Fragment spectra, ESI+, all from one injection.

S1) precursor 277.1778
177.126 1
179.105 12 C11H15O2+ (C6H10O lost)
219.136 2
235.167 100 C15H23O2+ (C2H2O lost)
277.178 86 C17H25O3+ (precursor)
Call: Likely formula C17H24O3 ([M+H]+, ion C17H25O3+). Retention time: 620 s.
Ranked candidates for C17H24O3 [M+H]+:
- (3,6-ditert-butyl-2-formylphenyl) acetate, CC(=O)Oc1c(C(C)(C)C)ccc(C(C)(C)C)c1C=O (0.09)
- (2,6-ditert-butyl-4-formylphenyl) acetate, CC(=O)Oc1c(C(C)(C)C)cc(C=O)cc1C(C)(C)C (0.04)
- CC(=O)OC=C1C=C(C(C)(C)C)C(=O)C(C(C)(C)C)=C1 (0.03)
- none of these (0.84)

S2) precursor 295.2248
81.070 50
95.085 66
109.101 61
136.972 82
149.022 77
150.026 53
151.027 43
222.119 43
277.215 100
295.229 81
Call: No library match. Formula: undetermined. Precursor loses H2O to 277.215. By mass alone: 109.101 C8H13+, 95.085 C7H11+, 81.070 C6H9+. Retention time: 615 s.

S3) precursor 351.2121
81.070 11 C6H9+
95.085 15 C7H11+
107.085 12 C8H11+
109.101 18 C8H13+
119.085 8 C9H11+
121.100 15 C9H13+
123.116 8 C9H15+
133.100 9 C10H13+
149.022 28
351.212 100 C18H32NaO5+ (precursor)
Call: Ion formula probably C18H32NaO5+. This spectrum alone may not be enough to confirm it. Retention time: 624 s.

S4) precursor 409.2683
81.069 7 C6H9+
85.028 40 C4H5O2+
95.085 7 C7H11+
107.085 5 C8H11+
109.100 6 C8H13+
123.116 4 C9H15+
149.022 13
167.009 100 C4H8O5P+
185.020 24 C4H10O6P+
208.036 5
Call: Ion formula probably C20H42O6P+. Retention time: 620 s.

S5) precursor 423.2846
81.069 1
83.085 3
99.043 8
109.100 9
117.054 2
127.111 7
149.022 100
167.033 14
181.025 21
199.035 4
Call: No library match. Tentative formulas, best first: C21H44O6P+ (score 0.42, explains 100%). By mass alone: 127.111 C8H15O+, 109.100 C8H13+, 99.043 C5H7O2+. Retention time: 622 s.

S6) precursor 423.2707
85.064 1
109.100 11 C8H13+
127.111 19 C8H15O+
149.022 100 C8H5O3+
167.032 16 C8H7O4+
Call: Ion formula probably C24H39O6+. Retention time: 619 s.

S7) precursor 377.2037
81.070 7 C6H9+
95.085 5 C7H11+
99.080 8 C6H11O+
109.100 5 C8H13+
146.981 13 C2H5NaO4P+
149.022 22
221.054 7 C6H15NaO5P+
277.116 19 C10H23NaO5P+
321.142 11 C12H27NaO6P+ (C4H8 lost)
377.202 100 C16H35NaO6P+ (precursor)
Call: Likely formula C16H35O6P ([M+Na]+, ion C16H35NaO6P+). A better scan would help confirm this. Retention time: 614 s.
Ranked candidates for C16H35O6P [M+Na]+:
- CCCCOCCOP(=O)(OCCCC)OCCOCCCC (in silico) (0.17)
- none of these (0.83)

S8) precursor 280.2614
81.069 68 C6H9+
83.085 38 C6H11+
95.085 76 C7H11+
109.100 52 C8H13+
133.100 27 C10H13+
149.022 100
150.026 97
245.225 45 C18H29+ (H2O + NH3 lost)
263.235 43 C18H31O+ (NH3 lost)
280.262 30 C18H34NO+ (precursor)
Call: Composition C18H34NO+; not identified further. Retention time: 621 s.

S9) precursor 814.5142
83.085 10 C6H11+
98.984 6 H4O4P+
101.095 21 C6H13O+ (*CCOCCCC)
143.009 8 C2H8O5P+
199.072 69 C6H16O5P+
299.160 70 C12H28O6P+ (*OP(=O)(OCCOCCCC)OCCOCCCC)
392.311 10
399.248 100 C18H40O7P+
445.253 9 C19H42O9P+
446.255 3
Call: Likely Tri(butoxyethyl)phosphate, CCCCOCCOP(=O)(OCCOCCCC)OCCOCCCC (C18H39O7P, [2M+NH4]+). Likely class: Organic phosphoric acids and derivatives. This ion alone may not settle the call. Retention time: 619 s.

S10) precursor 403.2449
81.069 15 C6H9+
95.085 22 C7H11+
107.085 14 C8H11+
109.101 27 C8H13+
127.111 100 C8H15O+
133.100 19 C10H13+
149.022 35 C8H5O3+
290.070 11
291.071 20
403.243 33 C24H35O5+ (precursor)
Call: Likely formula C24H34O5 ([M+H]+, ion C24H35O5+). Retention time: 625 s.

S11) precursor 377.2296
81.069 16 C6H9+
99.080 35 C6H11O+
109.100 3
141.088 4
146.981 11
149.022 100 C8H5O3+
167.033 11 C8H7O4+
221.053 5
277.116 15
321.142 9
Call: Likely formula C22H32O5 ([M+H]+, ion C22H33O5+). Retention time: 612 s.

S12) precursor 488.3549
89.059 100
95.085 20 C7H11+
121.064 53 C8H9O+
133.085 70
165.090 43 C10H13O2+
177.111 21
233.189 25 C16H25O+
277.215 36
359.204 66 C18H31O7+
471.328 35 C26H47O7+ (NH3 lost)
Call: [M+NH4]+ of C26H46O7; best candidate, uncertain: CC(C)(C)CC(C)(C)c1ccc(OCCOCCOCCOCCOCCOCCO)cc1. Likely class: Benzene and substituted derivatives. Retention time: 617 s.
Ranked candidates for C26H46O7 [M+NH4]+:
- CC(C)(C)CC(C)(C)c1ccc(OCCOCCOCCOCCOCCOCCO)cc1 (0.51)
- none of these (0.49)

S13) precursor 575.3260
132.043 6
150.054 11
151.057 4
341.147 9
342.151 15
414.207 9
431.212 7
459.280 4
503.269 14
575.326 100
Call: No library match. Formula: undetermined. Retention time: 609 s.

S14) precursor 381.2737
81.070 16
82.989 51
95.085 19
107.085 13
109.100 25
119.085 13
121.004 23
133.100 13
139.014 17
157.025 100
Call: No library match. Tentative formulas, best first: C19H42O5P+ (score 0.18, explains 84%). By mass alone: 133.100 C10H13+, 119.085 C9H11+, 109.100 C8H13+, 107.085 C8H11+, 95.085 C7H11+, 81.070 C6H9+. Retention time: 621 s.

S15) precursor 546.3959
85.101 14 C6H13+
87.044 7 C4H7O2+
89.059 100
121.064 6 C8H9O+
133.085 99
147.079 14 C10H11O+
177.111 23
209.116 28 C12H17O3+
291.230 6 C19H31O2+
335.256 11
Call: [M+NH4]+ of C29H52O8; a weak lead is CCCCCCCCCc1ccc(OCCOCCOCCOCCOCCOCCOCCO)cc1 or something close to it. Likely class: Benzene and substituted derivatives. Retention time: 610 s.
Ranked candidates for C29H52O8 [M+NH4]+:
- CCCCCCCCCc1ccc(OCCOCCOCCOCCOCCOCCOCCO)cc1 (0.21)
- CCCCCCC(C)(C)c1ccc(OCCOCCOCCOCCOCCOCCOCCO)cc1 (0.18)
- none of these (0.61)

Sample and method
Source given for the study: environmental samples
Mass spectrometer: Q Exactive
Study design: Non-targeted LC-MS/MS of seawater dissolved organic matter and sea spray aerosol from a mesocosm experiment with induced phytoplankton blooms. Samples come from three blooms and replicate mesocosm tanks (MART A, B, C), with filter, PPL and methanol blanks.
Time: time point A
Material: sea spray aerosol
Setting: BEAST 2018 mesocosm experiment
Bloom: 2
Dataset: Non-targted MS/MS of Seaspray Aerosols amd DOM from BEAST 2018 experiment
